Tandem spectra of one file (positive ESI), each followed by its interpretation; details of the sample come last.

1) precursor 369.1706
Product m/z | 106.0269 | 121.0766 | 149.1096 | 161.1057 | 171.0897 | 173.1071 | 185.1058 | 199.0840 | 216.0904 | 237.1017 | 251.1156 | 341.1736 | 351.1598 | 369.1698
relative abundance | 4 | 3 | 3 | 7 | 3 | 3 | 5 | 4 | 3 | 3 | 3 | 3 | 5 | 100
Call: Neutral losses: H2O to 351.1598. Small ions: 161.1057 C10H13N2+. RT = 2.3 min

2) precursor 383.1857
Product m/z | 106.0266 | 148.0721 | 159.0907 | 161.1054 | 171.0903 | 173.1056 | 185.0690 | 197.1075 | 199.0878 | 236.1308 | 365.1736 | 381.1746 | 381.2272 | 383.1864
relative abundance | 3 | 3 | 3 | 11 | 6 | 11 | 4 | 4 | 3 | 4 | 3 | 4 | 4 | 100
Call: Small ions: 173.1056 C11H13N2+, 161.1054 C10H13N2+. RT = 2.4 min

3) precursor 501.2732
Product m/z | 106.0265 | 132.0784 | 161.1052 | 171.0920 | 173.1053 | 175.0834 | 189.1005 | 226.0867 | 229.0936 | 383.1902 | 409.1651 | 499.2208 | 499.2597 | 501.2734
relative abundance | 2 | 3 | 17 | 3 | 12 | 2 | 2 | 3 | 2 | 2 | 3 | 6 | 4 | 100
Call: Small ions: 173.1053 C11H13N2+, 161.1052 C10H13N2+. RT = 2.5 min

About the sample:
Organism or sample type: Mus musculus
Instrument: maXis
Study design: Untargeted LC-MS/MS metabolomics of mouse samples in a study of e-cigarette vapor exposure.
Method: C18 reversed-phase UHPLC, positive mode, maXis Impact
Extract: methanol
Project: SEED - - E-cig
